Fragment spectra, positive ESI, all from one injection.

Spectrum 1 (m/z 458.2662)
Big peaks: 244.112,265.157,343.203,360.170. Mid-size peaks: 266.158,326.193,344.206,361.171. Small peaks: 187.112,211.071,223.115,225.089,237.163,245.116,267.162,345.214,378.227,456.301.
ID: Tentative composition C23H41NO6P+. Another ion of the same compound would help confirm this. Confidence 0.60. Observed at 5.9 min.

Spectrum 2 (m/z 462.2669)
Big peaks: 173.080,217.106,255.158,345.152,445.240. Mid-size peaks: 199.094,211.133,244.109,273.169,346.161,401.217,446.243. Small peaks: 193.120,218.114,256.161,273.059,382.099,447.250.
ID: Neutral losses: NH3 to 445.240. Observed at 5.8 min.

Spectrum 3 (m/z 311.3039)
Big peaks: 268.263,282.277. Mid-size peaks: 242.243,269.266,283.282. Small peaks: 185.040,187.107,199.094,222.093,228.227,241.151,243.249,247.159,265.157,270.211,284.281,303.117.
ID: Tentative composition C19H39N2O+. Another ion of the same compound would help confirm this. Observed at 6.2 min.

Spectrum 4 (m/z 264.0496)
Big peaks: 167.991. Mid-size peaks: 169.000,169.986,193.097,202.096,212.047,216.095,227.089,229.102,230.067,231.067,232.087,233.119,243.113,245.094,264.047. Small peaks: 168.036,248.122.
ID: Tentative composition C13H14NOS2+. A better scan would help confirm this. Observed at 6.0 min.

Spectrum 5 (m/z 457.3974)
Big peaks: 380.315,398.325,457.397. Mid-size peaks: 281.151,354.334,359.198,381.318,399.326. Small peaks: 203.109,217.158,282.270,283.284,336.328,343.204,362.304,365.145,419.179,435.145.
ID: Candidate ion formulas, none certain: C26H53N2O4+ 0.12. Neutral losses: C3H9N to 398.325. Observed at 6.5 min.

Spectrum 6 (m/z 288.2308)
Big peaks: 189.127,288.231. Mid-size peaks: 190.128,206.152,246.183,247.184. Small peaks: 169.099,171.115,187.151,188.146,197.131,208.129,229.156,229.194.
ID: Tentative composition C19H30NO+. A better scan would help confirm this. Confidence 0.73. Observed at 6.6 min.

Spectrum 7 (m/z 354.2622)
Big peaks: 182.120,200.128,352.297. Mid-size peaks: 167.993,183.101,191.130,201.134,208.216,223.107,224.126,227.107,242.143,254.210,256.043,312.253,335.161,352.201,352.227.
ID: The ion is C20H36NO4+. A better scan would help confirm this. Observed at 6.6 min.

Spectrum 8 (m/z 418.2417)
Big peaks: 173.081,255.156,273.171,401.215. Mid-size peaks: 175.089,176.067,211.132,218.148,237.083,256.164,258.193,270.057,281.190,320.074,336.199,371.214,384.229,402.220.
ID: Tentative composition C20H36NO8+. A better scan would help confirm this. Confidence 0.68. Observed at 5.9 min.

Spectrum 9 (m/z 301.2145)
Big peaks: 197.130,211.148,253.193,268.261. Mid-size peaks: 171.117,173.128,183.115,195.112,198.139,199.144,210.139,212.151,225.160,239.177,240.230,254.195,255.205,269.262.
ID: Tentative composition C20H29O2+. A better scan would help confirm this. Observed at 5.9 min.

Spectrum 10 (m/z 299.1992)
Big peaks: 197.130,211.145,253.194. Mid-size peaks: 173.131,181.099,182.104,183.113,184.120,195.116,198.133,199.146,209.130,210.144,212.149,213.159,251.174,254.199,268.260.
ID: Tentative composition C20H27O2+. A better scan would help confirm this. Some main peaks are unassigned, so the spectrum may be mixed. Observed at 6.2 min.

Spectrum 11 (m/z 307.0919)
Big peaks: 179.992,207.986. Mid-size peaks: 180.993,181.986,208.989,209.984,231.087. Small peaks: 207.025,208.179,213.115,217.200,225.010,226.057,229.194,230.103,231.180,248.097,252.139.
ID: Candidate ion formulas, none certain: C14H15N2O6+ 0.42. Observed at 5.9 min.

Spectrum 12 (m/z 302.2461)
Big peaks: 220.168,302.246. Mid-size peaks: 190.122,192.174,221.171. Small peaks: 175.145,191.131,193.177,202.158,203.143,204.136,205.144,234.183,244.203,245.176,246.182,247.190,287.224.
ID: The ion is C20H32NO+. A better scan would help confirm this. Observed at 6.4 min.

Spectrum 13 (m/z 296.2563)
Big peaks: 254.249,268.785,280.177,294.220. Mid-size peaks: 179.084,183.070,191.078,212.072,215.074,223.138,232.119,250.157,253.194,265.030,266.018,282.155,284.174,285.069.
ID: Tentative composition C16H35NNaO2+. Another ion of the same compound would help confirm this. Some main peaks are unassigned, so the spectrum may be mixed. Observed at 5.6 min.

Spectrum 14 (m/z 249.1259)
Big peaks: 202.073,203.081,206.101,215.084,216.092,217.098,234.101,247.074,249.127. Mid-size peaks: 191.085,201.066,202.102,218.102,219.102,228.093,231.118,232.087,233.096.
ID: Tentative composition C18H17O+. Another ion of the same compound would help confirm this. Some main peaks are unassigned, so the spectrum may be mixed. Observed at 6.3 min.

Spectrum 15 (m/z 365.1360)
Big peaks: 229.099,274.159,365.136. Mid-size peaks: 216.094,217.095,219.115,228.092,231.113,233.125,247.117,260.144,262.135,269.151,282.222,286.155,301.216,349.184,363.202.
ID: Tentative composition C20H22NaO5+. Observed at 6.8 min.

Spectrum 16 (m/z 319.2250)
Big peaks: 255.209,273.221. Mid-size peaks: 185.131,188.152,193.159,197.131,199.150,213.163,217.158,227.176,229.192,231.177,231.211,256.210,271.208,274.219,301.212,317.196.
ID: The ion is C20H31O3+. A better scan would help confirm this. Observed at 6.5 min.

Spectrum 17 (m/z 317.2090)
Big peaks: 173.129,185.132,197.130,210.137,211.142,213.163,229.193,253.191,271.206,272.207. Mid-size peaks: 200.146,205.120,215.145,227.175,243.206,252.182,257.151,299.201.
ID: The ion is C20H29O3+. A better scan would help confirm this. Some main peaks are unassigned, so the spectrum may be mixed. Observed at 6.1 min.

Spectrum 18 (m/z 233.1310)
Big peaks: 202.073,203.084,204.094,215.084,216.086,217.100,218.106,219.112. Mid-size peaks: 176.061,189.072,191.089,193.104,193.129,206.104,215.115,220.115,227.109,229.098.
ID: Tentative composition C18H17+. A better scan would help confirm this. Some main peaks are unassigned, so the spectrum may be mixed. Observed at 6.4 min.

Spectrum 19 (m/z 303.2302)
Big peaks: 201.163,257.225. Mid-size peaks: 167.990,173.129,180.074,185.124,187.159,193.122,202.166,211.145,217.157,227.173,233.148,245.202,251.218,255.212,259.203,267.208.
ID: Candidate ion formulas, none certain: C20H31O2+ 0.21. Neutral losses: 2 H2O to 267.208, CH2O2 to 257.225. Observed at 6.3 min.

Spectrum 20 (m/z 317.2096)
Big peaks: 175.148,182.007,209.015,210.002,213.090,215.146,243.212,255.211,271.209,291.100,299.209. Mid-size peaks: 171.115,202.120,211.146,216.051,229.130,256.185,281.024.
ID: Tentative composition C20H29O3+. A better scan would help confirm this. Some main peaks are unassigned, so the spectrum may be mixed. Observed at 5.6 min.

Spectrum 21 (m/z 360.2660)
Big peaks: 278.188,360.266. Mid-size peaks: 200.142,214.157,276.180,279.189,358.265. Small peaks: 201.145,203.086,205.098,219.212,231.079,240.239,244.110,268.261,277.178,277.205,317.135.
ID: Tentative composition C21H39KNO+. Another ion of the same compound would help confirm this. Observed at 6.2 min.

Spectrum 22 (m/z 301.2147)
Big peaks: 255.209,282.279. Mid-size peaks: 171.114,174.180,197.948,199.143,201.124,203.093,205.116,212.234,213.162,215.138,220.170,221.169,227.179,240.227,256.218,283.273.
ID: The ion is C20H29O2+. A better scan would help confirm this. Some main peaks are unassigned, so the spectrum may be mixed. Observed at 6.6 min.

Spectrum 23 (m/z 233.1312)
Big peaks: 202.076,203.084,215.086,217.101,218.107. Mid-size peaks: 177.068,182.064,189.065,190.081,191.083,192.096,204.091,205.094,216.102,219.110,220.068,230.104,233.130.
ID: Tentative composition C18H17+. The call may need more than this one scan. Observed at 6.4 min.

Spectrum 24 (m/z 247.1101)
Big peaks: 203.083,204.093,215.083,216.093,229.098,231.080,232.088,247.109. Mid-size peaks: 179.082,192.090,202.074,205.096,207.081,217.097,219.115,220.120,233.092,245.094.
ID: Neutral losses: CO to 219.115, CH4O to 215.083. Observed at 6.2 min.

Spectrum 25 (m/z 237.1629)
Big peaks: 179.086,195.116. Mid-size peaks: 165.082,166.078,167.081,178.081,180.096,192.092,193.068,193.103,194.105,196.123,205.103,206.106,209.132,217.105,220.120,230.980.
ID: Tentative composition C18H21+. Observed at 6.7 min.

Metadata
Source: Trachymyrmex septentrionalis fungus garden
Acquired on: maXis
Run details: method: C18 reversed phase, ESI, maXis Q-TOF; extract: dichloromethane/methanol; material: fungus garden
Title: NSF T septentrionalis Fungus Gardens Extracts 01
